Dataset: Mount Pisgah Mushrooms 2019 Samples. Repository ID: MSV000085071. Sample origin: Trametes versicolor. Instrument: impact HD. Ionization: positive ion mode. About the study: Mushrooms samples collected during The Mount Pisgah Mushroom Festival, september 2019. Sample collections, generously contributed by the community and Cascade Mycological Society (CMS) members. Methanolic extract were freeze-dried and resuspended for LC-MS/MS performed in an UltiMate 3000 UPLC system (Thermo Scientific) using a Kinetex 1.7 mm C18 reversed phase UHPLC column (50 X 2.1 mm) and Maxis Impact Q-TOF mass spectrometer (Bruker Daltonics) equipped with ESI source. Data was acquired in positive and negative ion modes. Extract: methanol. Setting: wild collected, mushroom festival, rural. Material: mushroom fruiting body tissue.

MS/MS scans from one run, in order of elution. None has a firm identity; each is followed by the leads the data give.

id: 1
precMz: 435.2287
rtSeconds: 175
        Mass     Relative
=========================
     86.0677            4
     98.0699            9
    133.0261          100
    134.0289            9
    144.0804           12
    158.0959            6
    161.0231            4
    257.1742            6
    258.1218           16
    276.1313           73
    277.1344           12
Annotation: Fragments with one fitting formula: 158.0959 C11H12N+, 144.0804 C10H10N+.

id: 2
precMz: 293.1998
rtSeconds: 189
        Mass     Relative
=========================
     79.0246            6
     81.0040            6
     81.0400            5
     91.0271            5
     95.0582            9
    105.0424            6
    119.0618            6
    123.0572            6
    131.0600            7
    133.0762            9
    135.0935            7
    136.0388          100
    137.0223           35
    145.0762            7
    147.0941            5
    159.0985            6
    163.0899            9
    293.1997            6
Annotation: Fragments with one fitting formula: 145.0762 C9H9N2+, 133.0762 C8H9N2+, 131.0600 C8H7N2+.

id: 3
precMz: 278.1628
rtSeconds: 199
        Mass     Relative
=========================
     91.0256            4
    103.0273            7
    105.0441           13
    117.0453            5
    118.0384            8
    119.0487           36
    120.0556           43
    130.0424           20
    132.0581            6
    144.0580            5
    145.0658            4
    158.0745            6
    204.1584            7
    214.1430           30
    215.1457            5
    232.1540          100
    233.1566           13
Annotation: Fragments with one fitting formula: 120.0556 C6H6N3+, 105.0441 C6H5N2+.

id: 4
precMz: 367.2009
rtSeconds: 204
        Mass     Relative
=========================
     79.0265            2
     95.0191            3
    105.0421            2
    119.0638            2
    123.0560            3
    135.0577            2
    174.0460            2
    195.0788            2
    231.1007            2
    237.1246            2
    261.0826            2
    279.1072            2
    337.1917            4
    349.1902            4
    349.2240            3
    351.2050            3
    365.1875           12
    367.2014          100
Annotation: Tentative composition C22H27N2O3+. A better scan would help confirm this.

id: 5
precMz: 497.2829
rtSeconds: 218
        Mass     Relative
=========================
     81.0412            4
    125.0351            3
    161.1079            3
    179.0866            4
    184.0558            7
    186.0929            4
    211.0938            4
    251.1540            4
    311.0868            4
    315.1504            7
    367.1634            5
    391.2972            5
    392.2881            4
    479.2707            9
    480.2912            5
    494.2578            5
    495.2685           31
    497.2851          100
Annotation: Losses from the precursor: H2O to 479.2707.

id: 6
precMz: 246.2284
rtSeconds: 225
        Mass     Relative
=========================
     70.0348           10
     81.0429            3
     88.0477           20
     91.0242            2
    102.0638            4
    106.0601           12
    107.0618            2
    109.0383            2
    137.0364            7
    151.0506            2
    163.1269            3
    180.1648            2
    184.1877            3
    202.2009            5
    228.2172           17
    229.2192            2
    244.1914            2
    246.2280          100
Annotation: Losses from the precursor: H2O to 228.2172.

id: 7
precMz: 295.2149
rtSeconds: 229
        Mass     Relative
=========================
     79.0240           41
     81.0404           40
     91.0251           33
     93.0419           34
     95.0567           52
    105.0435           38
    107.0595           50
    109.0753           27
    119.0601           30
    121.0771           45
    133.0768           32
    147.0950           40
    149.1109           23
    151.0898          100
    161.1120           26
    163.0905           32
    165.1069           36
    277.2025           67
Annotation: Losses from the precursor: H2O to 277.2025. Fragments with one fitting formula: 119.0601 C7H7N2+, 109.0753 C6H9N2+, 107.0595 C6H7N2+.

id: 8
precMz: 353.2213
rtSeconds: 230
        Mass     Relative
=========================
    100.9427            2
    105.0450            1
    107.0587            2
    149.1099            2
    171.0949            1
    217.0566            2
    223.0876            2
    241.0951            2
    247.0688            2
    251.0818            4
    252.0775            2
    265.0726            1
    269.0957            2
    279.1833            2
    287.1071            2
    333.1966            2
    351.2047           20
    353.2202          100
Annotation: Tentative composition C20H30N2NaO2+. A better scan would help confirm this.

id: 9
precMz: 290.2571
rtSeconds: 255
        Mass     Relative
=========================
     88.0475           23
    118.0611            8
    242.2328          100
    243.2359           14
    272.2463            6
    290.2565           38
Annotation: No confident match or formula.

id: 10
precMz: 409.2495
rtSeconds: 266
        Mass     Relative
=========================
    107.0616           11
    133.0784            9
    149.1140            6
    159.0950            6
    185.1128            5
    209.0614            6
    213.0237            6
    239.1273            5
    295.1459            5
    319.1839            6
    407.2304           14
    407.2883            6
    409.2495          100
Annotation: Tentative composition C25H33N2O3+. A better scan would help confirm this.

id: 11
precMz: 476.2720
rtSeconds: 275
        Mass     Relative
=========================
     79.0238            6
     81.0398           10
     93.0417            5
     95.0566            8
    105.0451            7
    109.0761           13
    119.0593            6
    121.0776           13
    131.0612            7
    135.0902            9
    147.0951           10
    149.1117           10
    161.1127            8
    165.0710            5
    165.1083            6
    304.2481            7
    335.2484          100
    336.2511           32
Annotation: Fragments with one fitting formula: 109.0761 C6H9N2+, 105.0451 C6H5N2+.

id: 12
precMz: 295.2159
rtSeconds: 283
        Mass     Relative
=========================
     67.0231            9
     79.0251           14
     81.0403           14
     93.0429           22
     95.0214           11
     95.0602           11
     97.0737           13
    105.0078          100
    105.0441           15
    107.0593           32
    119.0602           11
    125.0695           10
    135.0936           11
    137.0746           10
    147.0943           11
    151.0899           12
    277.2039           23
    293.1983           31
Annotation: Losses from the precursor: H2O to 277.2039. Fragments with one fitting formula: 119.0602 C7H7N2+, 105.0441 C6H5N2+, 95.0602 C5H7N2+.

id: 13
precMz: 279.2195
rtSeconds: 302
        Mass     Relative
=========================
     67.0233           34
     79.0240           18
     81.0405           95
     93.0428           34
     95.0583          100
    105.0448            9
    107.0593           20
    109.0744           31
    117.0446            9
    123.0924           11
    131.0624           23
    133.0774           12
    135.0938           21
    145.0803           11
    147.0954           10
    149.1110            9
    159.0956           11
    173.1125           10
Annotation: Fragments with one fitting formula: 123.0924 C7H11N2+, 105.0448 C6H5N2+.

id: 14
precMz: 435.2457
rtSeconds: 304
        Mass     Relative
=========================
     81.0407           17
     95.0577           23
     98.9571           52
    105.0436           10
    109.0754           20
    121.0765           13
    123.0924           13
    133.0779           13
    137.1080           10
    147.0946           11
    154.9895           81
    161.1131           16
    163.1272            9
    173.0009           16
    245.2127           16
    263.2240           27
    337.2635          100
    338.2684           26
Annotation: Fragments with one fitting formula: 137.1080 C8H13N2+, 123.0924 C7H11N2+, 121.0765 C7H9N2+, 109.0754 C6H9N2+.

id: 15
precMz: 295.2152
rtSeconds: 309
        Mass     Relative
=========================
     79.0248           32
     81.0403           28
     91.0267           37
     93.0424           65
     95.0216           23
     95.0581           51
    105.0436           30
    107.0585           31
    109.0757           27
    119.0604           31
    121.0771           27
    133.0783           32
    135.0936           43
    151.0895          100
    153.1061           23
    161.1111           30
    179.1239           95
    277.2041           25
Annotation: Losses from the precursor: H2O to 277.2041. Fragments with one fitting formula: 119.0604 C7H7N2+, 109.0757 C6H9N2+.
